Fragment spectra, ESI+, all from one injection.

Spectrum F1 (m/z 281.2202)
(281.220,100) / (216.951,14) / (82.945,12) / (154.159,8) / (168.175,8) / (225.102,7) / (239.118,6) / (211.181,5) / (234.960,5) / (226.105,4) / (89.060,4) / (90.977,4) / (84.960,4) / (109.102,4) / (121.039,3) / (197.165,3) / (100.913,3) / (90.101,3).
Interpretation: Formula: undetermined. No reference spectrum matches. Eluted at 264 s.

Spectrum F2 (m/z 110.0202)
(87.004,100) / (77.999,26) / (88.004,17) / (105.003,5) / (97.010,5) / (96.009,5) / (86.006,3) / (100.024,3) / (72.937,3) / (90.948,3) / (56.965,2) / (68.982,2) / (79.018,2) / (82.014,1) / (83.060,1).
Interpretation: Probably not a sample metabolite as such: magnesium adduct ion, MgC2H4N3O+. Confidence 0.91. Eluted at 265 s.

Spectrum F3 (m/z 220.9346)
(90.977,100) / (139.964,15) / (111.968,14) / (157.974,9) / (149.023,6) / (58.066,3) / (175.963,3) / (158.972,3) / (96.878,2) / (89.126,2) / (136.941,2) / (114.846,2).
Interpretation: Likely inorganic or metal-containing ion. Confidence 0.80. Eluted at 265 s.

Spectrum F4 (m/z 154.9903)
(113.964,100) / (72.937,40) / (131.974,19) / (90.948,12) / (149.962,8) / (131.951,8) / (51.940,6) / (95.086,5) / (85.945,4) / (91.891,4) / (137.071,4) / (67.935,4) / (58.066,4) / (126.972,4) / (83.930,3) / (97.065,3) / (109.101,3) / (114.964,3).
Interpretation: Likely inorganic or metal-containing ion. Confidence 0.80. Eluted at 267 s.

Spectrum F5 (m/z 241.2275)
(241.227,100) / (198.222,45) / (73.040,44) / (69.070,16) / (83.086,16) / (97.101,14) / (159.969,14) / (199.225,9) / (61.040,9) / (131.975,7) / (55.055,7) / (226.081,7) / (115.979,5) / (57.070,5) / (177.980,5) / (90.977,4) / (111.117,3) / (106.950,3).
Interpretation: Likely formula C14H28N2O ([M+H]+, ion C14H29N2O+). Confidence 0.90. Eluted at 267 s.
Annotated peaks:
- m/z 241.227 C14H29N2O+ precursor
- m/z 198.222 C13H28N+
- m/z 111.117 C8H15+
- m/z 97.101 C7H13+
- m/z 83.086 C6H11+
- m/z 73.040 C2H5N2O+
- m/z 69.070 C5H9+
- m/z 57.070 C4H9+
- m/z 55.055 C4H7+
Structure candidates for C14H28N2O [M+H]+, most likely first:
- 5,5-dipentyl-1,3-diazinan-2-one, CCCCCC1(CCCCC)CNC(=O)NC1, p=8%
- 4-undecylimidazolidin-2-one, CCCCCCCCCCCC1CNC(=O)N1, p=8%
- none of these, p=84%

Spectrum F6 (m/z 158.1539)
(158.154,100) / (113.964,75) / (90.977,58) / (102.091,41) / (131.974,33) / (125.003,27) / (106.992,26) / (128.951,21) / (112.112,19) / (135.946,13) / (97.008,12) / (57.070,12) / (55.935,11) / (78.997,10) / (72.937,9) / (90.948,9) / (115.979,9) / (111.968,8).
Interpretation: The ion is C9H20NO+. A better scan would help confirm this. Much of the strong signal is not assigned to this ion. Eluted at 268 s.

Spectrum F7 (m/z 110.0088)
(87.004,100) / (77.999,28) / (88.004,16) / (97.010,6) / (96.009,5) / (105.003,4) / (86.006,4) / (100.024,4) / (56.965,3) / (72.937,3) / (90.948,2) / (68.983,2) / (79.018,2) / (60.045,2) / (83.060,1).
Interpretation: Probably not a sample metabolite as such: magnesium adduct ion, MgC3H4NO2+. Confidence 0.94. Eluted at 268 s.

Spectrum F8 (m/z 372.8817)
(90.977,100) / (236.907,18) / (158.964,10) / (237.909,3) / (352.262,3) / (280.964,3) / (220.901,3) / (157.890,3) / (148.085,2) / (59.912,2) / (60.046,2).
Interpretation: Likely inorganic or metal-containing ion. Confidence 0.80. Eluted at 270 s.

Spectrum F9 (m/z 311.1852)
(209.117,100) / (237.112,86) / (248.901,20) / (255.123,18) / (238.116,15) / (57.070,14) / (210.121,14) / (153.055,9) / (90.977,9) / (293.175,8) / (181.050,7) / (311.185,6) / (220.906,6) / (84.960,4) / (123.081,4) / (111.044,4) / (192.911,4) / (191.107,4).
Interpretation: Likely formula C17H26O5 ([M+H]+, ion C17H27O5+). Confidence 0.80. Eluted at 273 s.
Annotated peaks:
- m/z 311.185 C17H27O5+ precursor
- m/z 293.175 C17H25O4+
- m/z 255.123 C13H19O5+
- m/z 237.112 C13H17O4+
- m/z 209.117 C12H17O3+
- m/z 181.050 C9H9O4+
- m/z 153.055 C8H9O3+
- m/z 123.081 C8H11O+
- m/z 111.044 C6H7O2+
- m/z 57.070 C4H9+

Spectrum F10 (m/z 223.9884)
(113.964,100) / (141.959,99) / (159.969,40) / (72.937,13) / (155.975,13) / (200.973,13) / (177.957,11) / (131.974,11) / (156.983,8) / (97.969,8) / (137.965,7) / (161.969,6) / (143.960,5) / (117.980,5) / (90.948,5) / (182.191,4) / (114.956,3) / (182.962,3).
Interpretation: Likely inorganic or metal-containing ion. Confidence 0.80. Eluted at 274 s.

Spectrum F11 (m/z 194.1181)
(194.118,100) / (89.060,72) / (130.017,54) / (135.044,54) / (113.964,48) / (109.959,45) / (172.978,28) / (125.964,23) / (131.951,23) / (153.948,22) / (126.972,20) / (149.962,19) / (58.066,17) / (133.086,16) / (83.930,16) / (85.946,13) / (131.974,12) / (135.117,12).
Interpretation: Tentative composition C11H16NO2+. This spectrum alone may not be enough to confirm it. Much of the strong signal is not assigned to this ion. Eluted at 275 s.

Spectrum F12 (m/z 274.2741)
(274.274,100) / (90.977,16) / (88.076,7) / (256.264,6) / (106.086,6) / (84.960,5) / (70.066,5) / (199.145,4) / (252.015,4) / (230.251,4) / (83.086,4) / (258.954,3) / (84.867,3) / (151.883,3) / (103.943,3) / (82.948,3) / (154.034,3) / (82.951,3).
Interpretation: The ion is C16H36NO2+. Eluted at 276 s.

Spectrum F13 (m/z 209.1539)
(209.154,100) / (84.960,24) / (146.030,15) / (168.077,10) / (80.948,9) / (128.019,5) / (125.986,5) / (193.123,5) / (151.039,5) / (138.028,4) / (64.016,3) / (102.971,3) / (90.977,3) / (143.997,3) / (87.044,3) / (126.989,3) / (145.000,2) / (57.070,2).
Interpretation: Tentative composition C13H21O2+. This spectrum alone may not be enough to confirm it. Eluted at 279 s.

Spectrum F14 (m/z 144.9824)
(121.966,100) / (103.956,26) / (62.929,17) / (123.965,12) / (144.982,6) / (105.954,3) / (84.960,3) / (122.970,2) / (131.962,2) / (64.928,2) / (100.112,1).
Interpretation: Likely inorganic or metal-containing ion. Confidence 0.80. Eluted at 279 s.

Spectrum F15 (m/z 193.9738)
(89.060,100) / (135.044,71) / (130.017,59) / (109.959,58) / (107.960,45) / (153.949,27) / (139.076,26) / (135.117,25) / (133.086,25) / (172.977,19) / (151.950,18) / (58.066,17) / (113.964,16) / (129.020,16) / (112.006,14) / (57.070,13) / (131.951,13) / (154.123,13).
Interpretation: Formula: undetermined. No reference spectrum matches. Eluted at 285 s.

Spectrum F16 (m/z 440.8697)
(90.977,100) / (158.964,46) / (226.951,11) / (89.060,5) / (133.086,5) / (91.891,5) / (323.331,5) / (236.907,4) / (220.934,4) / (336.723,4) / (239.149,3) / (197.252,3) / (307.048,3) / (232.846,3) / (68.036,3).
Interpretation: Likely inorganic or metal-containing ion. Confidence 0.80. Eluted at 287 s.

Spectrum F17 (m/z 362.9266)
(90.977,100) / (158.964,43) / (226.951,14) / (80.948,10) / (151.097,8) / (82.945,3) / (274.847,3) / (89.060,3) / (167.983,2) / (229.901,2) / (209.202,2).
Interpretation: Probably not a sample metabolite as such: salt cluster ion, C5H5O10Na6+. Confidence 0.94. Eluted at 287 s.

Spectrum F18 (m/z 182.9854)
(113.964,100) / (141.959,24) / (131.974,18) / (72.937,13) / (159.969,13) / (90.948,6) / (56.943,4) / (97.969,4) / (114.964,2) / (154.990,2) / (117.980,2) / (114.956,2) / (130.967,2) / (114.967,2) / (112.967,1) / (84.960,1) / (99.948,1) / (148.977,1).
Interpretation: Likely inorganic or metal-containing ion. Confidence 0.80. Eluted at 288 s.

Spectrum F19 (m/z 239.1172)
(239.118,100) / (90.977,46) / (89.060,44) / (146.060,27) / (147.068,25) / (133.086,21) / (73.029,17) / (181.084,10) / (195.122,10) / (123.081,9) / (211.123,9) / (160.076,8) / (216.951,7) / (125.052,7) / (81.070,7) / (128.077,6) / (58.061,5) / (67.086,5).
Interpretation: Tentative composition C15H15N2O+. This spectrum alone may not be enough to confirm it. Eluted at 288 s.

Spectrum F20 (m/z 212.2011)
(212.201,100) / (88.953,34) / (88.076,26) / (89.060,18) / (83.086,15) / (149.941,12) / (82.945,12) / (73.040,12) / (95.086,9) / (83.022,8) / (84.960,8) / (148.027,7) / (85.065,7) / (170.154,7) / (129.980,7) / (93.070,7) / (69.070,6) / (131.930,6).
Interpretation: Likely formula C13H25NO ([M+H]+, ion C13H26NO+). Eluted at 288 s.

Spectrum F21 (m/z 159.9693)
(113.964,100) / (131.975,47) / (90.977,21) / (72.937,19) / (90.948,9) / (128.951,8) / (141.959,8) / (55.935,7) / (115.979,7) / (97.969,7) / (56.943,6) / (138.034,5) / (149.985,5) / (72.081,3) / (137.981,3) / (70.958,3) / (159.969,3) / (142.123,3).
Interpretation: Likely inorganic or metal-containing ion. Confidence 0.80. Eluted at 289 s.

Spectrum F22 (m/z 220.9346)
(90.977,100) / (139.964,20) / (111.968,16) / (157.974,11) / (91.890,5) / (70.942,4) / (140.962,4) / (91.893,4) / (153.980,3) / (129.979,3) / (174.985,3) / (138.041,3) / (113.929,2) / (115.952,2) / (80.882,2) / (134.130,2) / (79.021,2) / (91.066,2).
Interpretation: Likely inorganic or metal-containing ion. Confidence 0.80. Eluted at 290 s.

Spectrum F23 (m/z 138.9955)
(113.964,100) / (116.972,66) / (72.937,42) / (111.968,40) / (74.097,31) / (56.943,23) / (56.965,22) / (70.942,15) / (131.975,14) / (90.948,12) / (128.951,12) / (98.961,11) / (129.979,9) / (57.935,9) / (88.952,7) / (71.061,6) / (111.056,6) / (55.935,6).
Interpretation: Likely inorganic or metal-containing ion. Confidence 0.80. Eluted at 291 s.

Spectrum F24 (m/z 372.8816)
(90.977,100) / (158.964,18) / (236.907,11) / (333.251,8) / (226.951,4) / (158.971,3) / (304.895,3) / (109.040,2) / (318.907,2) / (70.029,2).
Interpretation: Likely inorganic or metal-containing ion. Confidence 0.80. Eluted at 291 s.

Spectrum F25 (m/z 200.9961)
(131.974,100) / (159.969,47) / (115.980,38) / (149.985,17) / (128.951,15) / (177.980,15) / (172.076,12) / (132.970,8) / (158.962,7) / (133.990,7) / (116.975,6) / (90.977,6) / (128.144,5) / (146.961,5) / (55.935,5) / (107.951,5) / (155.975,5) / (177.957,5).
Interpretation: Likely inorganic or metal-containing ion. Confidence 0.80. Eluted at 292 s.

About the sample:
Instrument: Q Exactive
Study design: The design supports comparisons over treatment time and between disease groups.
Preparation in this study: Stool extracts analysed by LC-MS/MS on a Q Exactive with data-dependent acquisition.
Run type: pooled QC
Dataset: Untargeted Metabolomics Samples UCSD
